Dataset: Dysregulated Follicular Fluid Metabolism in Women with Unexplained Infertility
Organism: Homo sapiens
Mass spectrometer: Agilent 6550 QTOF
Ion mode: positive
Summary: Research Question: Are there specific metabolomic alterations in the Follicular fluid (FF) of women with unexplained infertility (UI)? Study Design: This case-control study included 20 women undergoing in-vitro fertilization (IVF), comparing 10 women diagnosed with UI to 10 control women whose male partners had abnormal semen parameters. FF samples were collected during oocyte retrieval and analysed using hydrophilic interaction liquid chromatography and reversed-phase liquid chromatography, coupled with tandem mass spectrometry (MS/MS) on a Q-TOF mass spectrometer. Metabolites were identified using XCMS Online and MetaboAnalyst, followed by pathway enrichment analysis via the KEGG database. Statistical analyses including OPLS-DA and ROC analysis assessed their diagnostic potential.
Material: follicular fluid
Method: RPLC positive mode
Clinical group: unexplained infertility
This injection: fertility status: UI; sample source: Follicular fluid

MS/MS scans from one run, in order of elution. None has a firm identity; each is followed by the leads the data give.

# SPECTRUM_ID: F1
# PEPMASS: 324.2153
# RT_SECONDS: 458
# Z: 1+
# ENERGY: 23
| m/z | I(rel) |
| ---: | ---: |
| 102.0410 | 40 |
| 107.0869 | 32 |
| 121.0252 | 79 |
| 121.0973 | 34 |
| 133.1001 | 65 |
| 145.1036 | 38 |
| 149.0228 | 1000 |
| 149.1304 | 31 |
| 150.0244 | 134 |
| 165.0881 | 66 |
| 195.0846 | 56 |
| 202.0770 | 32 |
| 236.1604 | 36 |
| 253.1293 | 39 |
[M+NH4]+ of C18H26O4; a weak lead is Dipentyl phthalate, CCCCCOC(=O)c1ccccc1C(=O)OCCCCC or something close to it. Class: Benzene and substituted derivatives. Confidence 0.65.
Structure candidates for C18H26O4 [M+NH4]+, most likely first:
- Dipentyl phthalate, CCCCCOC(=O)c1ccccc1C(=O)OCCCCC: 0.43
- none of these: 0.57
Annotated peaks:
- 149.0228: C8H5O3+
- 133.1001: C10H13+

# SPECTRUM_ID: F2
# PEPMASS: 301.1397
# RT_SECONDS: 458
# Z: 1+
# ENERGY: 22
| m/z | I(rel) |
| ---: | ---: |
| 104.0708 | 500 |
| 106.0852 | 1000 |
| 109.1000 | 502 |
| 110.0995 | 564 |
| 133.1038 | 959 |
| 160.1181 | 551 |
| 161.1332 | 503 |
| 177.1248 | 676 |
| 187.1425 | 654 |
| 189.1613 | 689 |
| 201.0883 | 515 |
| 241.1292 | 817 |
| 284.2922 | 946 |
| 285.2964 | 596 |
Tentative composition C16H22NaO4+. Much of the strong signal is not assigned to this ion.

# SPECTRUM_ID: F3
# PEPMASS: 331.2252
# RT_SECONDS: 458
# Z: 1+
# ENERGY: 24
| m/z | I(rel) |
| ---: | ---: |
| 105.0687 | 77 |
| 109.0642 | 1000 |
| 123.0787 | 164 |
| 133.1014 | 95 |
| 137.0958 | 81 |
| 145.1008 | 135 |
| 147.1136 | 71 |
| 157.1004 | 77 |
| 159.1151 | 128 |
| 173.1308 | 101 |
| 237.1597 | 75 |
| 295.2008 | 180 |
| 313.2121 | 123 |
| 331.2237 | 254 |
Tentatively hydroxyprogesterone, CC(=O)C1(O)CCC2C3CCC4=CC(=O)CCC4(C)C3CCC21C (C21H30O3, [M+H]+). Class: Steroids and steroid derivatives. Confidence 0.54.
Structure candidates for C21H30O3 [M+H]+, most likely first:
- hydroxyprogesterone, CC(=O)C1(O)CCC2C3CCC4=CC(=O)CCC4(C)C3CCC21C: 0.54
- 16alpha-hydroxyprogesterone, CC(=O)C1C(O)CC2C3CCC4=CC(=O)CCC4(C)C3CCC21C: 0.11
- CC(=O)C1CCC2(O)C3CCC4=CC(=O)CCC4(C)C3CCC12C: 0.05
- CC(=O)C1(O)CC(C)C2C3CCC4=CC(=O)CCC4C3CCC21C: 0.05
- 15beta-Hydroxyprogesterone, CC(=O)C1CC(O)C2C3CCC4=CC(=O)CCC4(C)C3CCC12C: 0.03
- none of these: 0.22
Annotated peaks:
- 331.2237: precursor
- 173.1308: C13H17+
- 159.1151: C12H15+
- 157.1004: C12H13+
- 145.1008: C11H13+
- 137.0958: C9H13O+
- 133.1014: C10H13+
- 109.0642: C7H9O+
- 105.0687: C8H9+

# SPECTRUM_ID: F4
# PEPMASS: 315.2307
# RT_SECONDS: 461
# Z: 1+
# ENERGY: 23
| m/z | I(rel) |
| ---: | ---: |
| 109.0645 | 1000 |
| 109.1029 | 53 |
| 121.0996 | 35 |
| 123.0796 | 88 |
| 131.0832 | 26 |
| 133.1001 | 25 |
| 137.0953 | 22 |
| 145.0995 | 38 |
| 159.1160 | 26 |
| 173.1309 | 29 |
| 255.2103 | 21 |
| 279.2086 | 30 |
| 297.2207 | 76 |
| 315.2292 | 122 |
Tentatively progesterone, CC(=O)C1CCC2C3CCC4=CC(=O)CCC4(C)C3CCC12C (C21H30O2, [M+H]+). Class: Steroids and steroid derivatives. Confidence 0.60.
Structure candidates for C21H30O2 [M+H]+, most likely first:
- progesterone, CC(=O)C1CCC2C3CCC4=CC(=O)CCC4(C)C3CCC12C: 0.60
- C=C1CCC(O)CC1=CC=C1CCCC2(C)C(C(C)=O)CCC12: 0.08
- CC(=O)C1CCC2C1CCC1(C)C2CCC2=CC(=O)CCC21C: 0.07
- CC(C)C12CCC3C(CCC4=CC(=O)CCC43C)C1CCC2=O: 0.04
- none of these: 0.21
Annotated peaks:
- 315.2292: precursor
- 297.2207: C21H29O+
- 123.0796: C8H11O+
- 109.0645: C7H9O+

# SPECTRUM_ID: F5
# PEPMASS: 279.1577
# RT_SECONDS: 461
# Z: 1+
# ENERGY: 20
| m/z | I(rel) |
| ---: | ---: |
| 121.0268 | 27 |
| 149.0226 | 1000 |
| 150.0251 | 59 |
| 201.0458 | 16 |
[M+H]+ of C16H22O4; a weak lead is Dibutyl phthalate, CCCCOC(=O)c1ccccc1C(=O)OCCCC or something close to it. Class: Benzene and substituted derivatives. Confidence 0.52.
Structure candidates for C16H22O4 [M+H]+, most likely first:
- Dibutyl phthalate, CCCCOC(=O)c1ccccc1C(=O)OCCCC: 0.52
- Diisobutyl phthalate, CC(C)COC(=O)c1ccccc1C(=O)OCC(C)C: 0.15
- MEHP, CCCCC(CC)COC(=O)c1ccccc1C(=O)O: 0.03
- none of these: 0.30
Annotated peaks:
- 149.0226: C8H5O3+

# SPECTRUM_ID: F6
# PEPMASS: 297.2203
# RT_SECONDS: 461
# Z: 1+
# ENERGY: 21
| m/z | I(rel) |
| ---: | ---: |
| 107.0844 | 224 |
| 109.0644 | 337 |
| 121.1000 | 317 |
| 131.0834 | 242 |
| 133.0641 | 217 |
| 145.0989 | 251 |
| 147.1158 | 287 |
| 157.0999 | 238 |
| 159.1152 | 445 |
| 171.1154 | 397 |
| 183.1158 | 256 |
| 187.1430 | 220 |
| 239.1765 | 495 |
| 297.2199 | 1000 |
Tentative composition C21H29O+. Confidence 0.63.
Structure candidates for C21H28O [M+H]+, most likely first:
- CC(C=CC=C(C)C1=CC2=C(C)CCCC2(C)CC1)=CC=O: 0.15
- CC(C=CC=C(C)C1=CC2=CCCCC2(C)CCC1)=CC=O: 0.12
- CC=C1CCC2C3CC=C4C=CCCC4(C)C3C(=O)CC12C: 0.10
- 8,18-methano-retinal, CC(C=CC=C(C)C1=CC2=C(CCCC2(C)C)CC1)=CC=O: 0.08
- none of these: 0.55
Annotated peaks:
- 297.2199: precursor
- 183.1158: C14H15+
- 171.1154: C13H15+
- 159.1152: C12H15+
- 157.0999: C12H13+
- 147.1158: C11H15+
- 133.0641: C9H9O+
- 121.1000: C9H13+
- 109.0644: C7H9O+
- 107.0844: C8H11+

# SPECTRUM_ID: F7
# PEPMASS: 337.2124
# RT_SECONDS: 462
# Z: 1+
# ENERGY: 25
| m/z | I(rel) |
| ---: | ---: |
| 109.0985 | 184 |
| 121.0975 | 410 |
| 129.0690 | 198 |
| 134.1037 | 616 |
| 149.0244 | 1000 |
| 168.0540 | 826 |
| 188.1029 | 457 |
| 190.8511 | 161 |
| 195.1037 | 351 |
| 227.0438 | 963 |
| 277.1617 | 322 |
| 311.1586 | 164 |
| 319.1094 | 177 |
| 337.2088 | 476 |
Composition C21H30NaO2+; not identified further. Another ion of the same compound would help confirm this. Much of the strong signal is not assigned to this ion.

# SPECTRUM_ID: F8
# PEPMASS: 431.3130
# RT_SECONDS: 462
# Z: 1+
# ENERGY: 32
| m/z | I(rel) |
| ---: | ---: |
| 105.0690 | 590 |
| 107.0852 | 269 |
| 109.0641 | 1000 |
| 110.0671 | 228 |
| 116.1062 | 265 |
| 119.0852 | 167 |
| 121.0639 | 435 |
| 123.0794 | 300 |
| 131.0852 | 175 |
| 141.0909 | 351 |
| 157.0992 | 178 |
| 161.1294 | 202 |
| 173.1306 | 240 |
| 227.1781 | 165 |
Tentative composition C27H43O4+. Confidence 0.60.
Annotated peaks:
- 227.1781: C17H23+
- 173.1306: C13H17+
- 141.0909: C8H13O2+
- 131.0852: C10H11+
- 123.0794: C8H11O+
- 121.0639: C8H9O+
- 119.0852: C9H11+
- 109.0641: C7H9O+
- 107.0852: C8H11+
- 105.0690: C8H9+

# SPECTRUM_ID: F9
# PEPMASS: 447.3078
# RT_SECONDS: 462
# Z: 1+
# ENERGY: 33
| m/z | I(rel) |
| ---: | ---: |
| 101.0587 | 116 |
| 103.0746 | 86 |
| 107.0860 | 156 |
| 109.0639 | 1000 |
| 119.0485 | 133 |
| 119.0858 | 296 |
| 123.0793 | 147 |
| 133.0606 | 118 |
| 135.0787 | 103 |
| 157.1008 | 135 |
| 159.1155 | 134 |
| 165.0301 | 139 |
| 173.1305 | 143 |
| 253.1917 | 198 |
Tentative composition C27H43O5+. Confidence 0.82.
Structure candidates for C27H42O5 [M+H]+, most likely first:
- CC(CCC(O)C(C)C(=O)O)C1CCC2C3C(O)CC4=CC(=O)CCC4(C)C3CCC12C: 0.09
- CC(=O)OC1C2OC3(CCC4C(C)(CC(O)C5C(C)(C)CCCC54C)C3)C1CC(=O)C2C: 0.03
- trihydroxy-24-oxocalciol, C=C1C(=CC=C2CCCC3(C)C2CCC3C(C)CC(O)C(=O)C(C)(C)O)CC(O)CC1O: 0.03
- none of these: 0.85
Annotated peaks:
- 173.1305: C13H17+
- 159.1155: C12H15+
- 157.1008: C12H13+
- 135.0787: C9H11O+
- 123.0793: C8H11O+
- 119.0858: C9H11+
- 119.0485: C8H7O+
- 109.0639: C7H9O+
- 103.0746: C5H11O2+
- 101.0587: C5H9O2+

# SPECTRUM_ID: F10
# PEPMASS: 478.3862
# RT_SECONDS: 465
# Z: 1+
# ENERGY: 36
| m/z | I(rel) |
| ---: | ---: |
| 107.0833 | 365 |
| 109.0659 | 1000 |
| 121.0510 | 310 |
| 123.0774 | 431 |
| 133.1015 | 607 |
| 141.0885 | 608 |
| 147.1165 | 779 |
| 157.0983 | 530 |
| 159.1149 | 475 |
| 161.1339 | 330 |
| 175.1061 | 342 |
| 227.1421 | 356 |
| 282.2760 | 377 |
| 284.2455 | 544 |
Tentative composition C29H52NO4+. This scan alone may not settle the call. Much of the strong signal is not assigned to this ion.

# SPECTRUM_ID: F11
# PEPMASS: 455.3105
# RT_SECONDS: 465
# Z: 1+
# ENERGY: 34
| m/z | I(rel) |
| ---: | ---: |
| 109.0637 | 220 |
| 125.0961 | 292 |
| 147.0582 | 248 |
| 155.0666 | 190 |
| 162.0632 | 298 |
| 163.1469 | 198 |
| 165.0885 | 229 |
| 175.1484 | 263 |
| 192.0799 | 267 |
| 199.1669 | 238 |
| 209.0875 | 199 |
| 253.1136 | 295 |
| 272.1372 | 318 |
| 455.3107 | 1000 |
By mass alone: 163.1469 C12H19+, 125.0961 C8H13O+. No formula scored well. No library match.

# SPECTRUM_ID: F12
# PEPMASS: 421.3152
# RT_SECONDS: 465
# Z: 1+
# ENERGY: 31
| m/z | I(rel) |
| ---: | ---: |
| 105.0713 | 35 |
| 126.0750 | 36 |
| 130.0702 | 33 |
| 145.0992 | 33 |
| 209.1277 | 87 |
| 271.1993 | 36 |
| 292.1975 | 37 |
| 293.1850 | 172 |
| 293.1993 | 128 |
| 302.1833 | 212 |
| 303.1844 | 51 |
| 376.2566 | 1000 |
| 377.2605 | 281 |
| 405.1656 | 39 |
Neutral losses: C2H7N to 376.2566. Candidate ion formulas, none certain: C23H41N4O3+, score 0.43. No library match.

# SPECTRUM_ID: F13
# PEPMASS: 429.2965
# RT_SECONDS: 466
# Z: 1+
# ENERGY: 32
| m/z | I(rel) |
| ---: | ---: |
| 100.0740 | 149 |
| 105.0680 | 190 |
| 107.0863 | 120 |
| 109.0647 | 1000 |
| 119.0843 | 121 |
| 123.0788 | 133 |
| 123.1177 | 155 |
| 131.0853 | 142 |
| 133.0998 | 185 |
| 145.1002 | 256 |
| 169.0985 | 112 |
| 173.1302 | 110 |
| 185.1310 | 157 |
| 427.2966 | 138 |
Tentative composition C27H41O4+. This scan alone may not settle the call. Confidence 0.71.
Annotated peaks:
- 185.1310: C14H17+
- 145.1002: C11H13+
- 133.0998: C10H13+
- 131.0853: C10H11+
- 123.0788: C8H11O+
- 119.0843: C9H11+
- 109.0647: C7H9O+

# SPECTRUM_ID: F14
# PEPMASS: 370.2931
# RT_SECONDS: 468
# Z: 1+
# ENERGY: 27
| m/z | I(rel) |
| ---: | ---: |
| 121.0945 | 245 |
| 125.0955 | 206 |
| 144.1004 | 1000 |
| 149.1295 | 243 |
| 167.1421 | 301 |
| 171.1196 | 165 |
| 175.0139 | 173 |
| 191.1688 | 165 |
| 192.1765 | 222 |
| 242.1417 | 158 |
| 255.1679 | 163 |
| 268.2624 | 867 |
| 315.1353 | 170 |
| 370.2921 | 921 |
Composition C21H40NO4+; not identified further.

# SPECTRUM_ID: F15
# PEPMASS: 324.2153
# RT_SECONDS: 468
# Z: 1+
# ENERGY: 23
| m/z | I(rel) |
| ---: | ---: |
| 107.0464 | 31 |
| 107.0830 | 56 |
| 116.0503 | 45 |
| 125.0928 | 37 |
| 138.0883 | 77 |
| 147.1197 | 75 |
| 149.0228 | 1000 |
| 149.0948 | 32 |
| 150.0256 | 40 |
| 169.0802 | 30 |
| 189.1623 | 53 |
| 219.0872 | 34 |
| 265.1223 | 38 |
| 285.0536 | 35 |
Tentative composition C18H30NO4+. Class: Benzene and substituted derivatives. Confidence 0.88.
Annotated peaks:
- 189.1623: C14H21+
- 149.0228: C8H5O3+

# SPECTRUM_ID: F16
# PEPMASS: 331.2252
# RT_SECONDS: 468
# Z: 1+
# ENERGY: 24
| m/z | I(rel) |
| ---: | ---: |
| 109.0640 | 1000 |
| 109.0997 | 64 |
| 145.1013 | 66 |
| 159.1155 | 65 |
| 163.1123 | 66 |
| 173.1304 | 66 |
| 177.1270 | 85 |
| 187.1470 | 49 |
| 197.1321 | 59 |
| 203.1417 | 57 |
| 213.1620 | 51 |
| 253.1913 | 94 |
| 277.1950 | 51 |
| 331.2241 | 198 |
Composition C21H31O3+; not identified further. Class: Steroids and steroid derivatives. This scan alone may not settle the call. Confidence 0.98.
Structure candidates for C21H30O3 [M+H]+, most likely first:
- hydroxyprogesterone, CC(=O)C1(O)CCC2C3CCC4=CC(=O)CCC4(C)C3CCC21C: 0.14
- 16alpha-hydroxyprogesterone, CC(=O)C1C(O)CC2C3CCC4=CC(=O)CCC4(C)C3CCC21C: 0.10
- COC(=O)C1CCC2C3CCC4=CC(=O)CCC4(C)C3CCC12C: 0.03
- none of these: 0.73
Annotated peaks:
- 331.2241: precursor
- 213.1620: C16H21+
- 203.1417: C14H19O+
- 197.1321: C15H17+
- 187.1470: C14H19+
- 177.1270: C12H17O+
- 159.1155: C12H15+
- 145.1013: C11H13+
- 109.0997: C8H13+
- 109.0640: C7H9O+

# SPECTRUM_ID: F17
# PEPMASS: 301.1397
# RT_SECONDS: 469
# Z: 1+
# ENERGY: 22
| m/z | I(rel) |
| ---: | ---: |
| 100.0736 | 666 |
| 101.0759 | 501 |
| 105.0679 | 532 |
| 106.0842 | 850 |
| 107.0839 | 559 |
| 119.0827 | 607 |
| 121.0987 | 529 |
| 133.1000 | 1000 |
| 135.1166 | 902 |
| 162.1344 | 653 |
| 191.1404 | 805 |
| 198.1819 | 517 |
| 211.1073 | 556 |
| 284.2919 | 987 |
Tentative composition C16H22NaO4+.

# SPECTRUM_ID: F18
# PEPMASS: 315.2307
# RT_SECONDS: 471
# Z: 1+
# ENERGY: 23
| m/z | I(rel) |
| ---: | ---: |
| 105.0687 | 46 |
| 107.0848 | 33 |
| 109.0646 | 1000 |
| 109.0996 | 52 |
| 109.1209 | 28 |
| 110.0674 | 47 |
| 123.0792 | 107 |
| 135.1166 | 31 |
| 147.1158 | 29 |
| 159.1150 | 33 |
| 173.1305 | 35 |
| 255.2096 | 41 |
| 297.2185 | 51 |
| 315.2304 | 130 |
Tentatively progesterone, CC(=O)C1CCC2C3CCC4=CC(=O)CCC4(C)C3CCC12C (C21H30O2, [M+H]+). Class: Steroids and steroid derivatives. Confidence 0.59.
Structure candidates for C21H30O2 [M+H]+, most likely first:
- progesterone, CC(=O)C1CCC2C3CCC4=CC(=O)CCC4(C)C3CCC12C: 0.59
- C=C1CCC(O)CC1=CC=C1CCCC2(C)C(C(C)=O)CCC12: 0.08
- CC(=O)C1CCC2C1CCC1(C)C2CCC2=CC(=O)CCC21C: 0.07
- CC(C)C12CCC3C(CCC4=CC(=O)CCC43C)C1CCC2=O: 0.04
- none of these: 0.22
Annotated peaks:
- 315.2304: precursor
- 297.2185: C21H29O+
- 255.2096: C19H27+
- 123.0792: C8H11O+
- 109.0996: C8H13+
- 109.0646: C7H9O+
- 105.0687: C8H9+

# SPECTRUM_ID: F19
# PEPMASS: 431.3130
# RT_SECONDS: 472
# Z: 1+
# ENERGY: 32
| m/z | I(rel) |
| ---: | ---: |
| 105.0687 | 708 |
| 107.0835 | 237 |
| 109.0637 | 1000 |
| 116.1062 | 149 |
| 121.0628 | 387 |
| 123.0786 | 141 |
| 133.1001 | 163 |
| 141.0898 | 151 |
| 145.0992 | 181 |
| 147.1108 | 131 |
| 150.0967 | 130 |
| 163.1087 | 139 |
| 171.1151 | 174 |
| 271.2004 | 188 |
Likely formula C27H42O4 ([M+H]+, ion C27H43O4+). Class: Steroids and steroid derivatives. This scan alone may not settle the call. Confidence 0.92.
Annotated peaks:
- 171.1151: C13H15+
- 141.0898: C8H13O2+
- 133.1001: C10H13+
- 109.0637: C7H9O+
- 105.0687: C8H9+

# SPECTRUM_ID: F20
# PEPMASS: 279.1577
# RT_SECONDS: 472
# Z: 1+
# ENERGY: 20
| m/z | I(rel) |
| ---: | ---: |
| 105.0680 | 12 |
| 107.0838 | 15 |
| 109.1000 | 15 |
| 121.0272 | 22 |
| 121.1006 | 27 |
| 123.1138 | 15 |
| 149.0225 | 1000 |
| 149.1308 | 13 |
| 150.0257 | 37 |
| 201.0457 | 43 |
[M+H]+ of C16H22O4; probably Dibutyl phthalate, CCCCOC(=O)c1ccccc1C(=O)OCCCC or a near isomer. Class: Benzene and substituted derivatives. Confidence 0.80.
Structure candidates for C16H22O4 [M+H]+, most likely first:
- Dibutyl phthalate, CCCCOC(=O)c1ccccc1C(=O)OCCCC: 0.80
- Diisobutyl phthalate, CC(C)COC(=O)c1ccccc1C(=O)OCC(C)C: 0.06
- none of these: 0.14
Annotated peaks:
- 149.0225: C8H5O3+

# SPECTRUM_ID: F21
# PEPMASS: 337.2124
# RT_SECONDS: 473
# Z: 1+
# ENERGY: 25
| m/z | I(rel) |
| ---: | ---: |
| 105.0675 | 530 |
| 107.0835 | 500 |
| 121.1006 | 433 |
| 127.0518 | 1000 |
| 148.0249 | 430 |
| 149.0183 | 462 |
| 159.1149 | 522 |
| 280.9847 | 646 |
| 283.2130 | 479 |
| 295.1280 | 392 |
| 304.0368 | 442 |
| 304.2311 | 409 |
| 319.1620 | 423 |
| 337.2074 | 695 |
By mass alone: 121.1006 C9H13+. No formula scored well. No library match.

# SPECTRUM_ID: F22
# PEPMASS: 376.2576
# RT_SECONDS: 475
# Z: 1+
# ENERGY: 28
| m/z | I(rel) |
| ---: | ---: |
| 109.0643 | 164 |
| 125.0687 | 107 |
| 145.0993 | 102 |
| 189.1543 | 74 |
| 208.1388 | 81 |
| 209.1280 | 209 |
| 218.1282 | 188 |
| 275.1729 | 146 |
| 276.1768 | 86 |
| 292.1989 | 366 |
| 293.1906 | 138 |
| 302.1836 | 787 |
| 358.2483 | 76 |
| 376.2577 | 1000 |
Likely formula C21H33N3O3 ([M+H]+, ion C21H34N3O3+). Confidence 0.75.
Structure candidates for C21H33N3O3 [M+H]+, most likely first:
- CC(C)(C)C(=O)Nc1cc(NC(=O)C(C)(C)C)cc(NC(=O)C(C)(C)C)c1: 0.46
- none of these: 0.54
Annotated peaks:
- 376.2577: precursor
- 358.2483: C21H32N3O2+
- 302.1836: C17H24N3O2+
- 292.1989: C16H26N3O2+
- 275.1729: C16H23N2O2+
- 218.1282: C12H16N3O+
- 209.1280: C11H17N2O2+
- 109.0643: C7H9O+

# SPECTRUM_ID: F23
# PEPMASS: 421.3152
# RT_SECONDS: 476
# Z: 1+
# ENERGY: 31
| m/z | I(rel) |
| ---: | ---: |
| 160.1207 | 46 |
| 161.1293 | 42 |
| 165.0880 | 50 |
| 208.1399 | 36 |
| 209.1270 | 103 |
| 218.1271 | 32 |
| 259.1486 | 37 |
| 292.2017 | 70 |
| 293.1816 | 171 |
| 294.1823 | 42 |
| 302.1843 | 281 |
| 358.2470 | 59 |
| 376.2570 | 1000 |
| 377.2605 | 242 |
Neutral losses: C2H7N to 376.2570. Candidate ion formulas, none certain: C23H41N4O3+, score 0.20. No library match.

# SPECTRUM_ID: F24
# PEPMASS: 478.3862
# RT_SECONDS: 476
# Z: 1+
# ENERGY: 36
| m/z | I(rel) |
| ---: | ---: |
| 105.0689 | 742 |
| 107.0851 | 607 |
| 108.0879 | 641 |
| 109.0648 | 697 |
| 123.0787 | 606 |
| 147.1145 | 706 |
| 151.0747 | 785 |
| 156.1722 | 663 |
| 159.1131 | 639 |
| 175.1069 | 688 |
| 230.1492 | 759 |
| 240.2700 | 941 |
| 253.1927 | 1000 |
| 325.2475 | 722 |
Tentative composition C29H52NO4+. Much of the strong signal is not assigned to this ion.

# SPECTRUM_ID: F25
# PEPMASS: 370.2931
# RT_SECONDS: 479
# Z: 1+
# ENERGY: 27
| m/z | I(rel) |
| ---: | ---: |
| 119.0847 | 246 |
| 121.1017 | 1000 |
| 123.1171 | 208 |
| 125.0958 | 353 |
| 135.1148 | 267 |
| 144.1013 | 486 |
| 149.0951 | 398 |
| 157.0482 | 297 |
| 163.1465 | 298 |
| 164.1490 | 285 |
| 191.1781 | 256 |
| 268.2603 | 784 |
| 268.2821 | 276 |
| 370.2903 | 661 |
By mass alone: 163.1465 C12H19+, 149.0951 C10H13O+, 144.1013 C7H14NO2+, 125.0958 C8H13O+, 119.0847 C9H11+. No formula scored well. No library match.

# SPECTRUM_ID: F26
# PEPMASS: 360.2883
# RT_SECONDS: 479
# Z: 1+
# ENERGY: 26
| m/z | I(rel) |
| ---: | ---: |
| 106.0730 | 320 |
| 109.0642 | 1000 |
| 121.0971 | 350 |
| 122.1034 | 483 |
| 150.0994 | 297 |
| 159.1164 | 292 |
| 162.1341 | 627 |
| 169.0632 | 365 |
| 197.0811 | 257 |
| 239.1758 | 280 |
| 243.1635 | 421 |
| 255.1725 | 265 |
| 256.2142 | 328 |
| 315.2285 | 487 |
Tentative composition C23H38NO2+. Much of the strong signal is not assigned to this ion.

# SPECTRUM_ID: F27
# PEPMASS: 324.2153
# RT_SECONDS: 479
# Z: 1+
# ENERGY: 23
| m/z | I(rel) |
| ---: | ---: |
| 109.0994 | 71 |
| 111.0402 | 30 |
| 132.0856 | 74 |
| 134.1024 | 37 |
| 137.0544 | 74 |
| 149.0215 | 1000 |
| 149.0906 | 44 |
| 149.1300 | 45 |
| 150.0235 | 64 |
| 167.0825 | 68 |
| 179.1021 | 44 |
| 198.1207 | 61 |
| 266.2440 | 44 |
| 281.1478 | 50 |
Tentative composition C18H30NO4+. This scan alone may not settle the call. Confidence 0.87.
Annotated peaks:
- 149.0215: C8H5O3+

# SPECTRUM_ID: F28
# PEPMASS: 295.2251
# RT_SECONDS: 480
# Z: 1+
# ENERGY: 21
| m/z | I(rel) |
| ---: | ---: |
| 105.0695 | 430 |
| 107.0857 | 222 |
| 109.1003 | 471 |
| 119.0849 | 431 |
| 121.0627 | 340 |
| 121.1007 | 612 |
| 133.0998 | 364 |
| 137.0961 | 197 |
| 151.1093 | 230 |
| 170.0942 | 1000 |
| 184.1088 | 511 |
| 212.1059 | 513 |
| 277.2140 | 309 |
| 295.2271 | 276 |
Composition C18H31O3+; not identified further. This scan alone may not settle the call.

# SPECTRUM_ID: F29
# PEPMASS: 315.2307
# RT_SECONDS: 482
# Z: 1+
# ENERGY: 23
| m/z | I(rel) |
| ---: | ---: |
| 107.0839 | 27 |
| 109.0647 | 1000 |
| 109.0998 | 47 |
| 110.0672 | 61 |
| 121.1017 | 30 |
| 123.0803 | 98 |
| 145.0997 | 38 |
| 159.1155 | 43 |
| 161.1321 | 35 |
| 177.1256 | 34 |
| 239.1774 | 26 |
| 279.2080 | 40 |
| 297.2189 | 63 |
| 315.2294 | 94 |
[M+H]+ of C21H30O2; probably progesterone, CC(=O)C1CCC2C3CCC4=CC(=O)CCC4(C)C3CCC12C or a near isomer. Class: Steroids and steroid derivatives. Confidence 0.84.
Structure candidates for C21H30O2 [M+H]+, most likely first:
- progesterone, CC(=O)C1CCC2C3CCC4=CC(=O)CCC4(C)C3CCC12C: 0.30
- C=C1CCC(O)CC1=CC=C1CCCC2(C)C(C(C)=O)CCC12: 0.08
- CC(=O)C1CCC2C1CCC1(C)C2CCC2=CC(=O)CCC21C: 0.07
- CC(C)C12CCC3C(CCC4=CC(=O)CCC43C)C1CCC2=O: 0.04
- none of these: 0.51
Annotated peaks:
- 315.2294: precursor
- 297.2189: C21H29O+
- 159.1155: C12H15+
- 123.0803: C8H11O+
- 109.0998: C8H13+
- 109.0647: C7H9O+
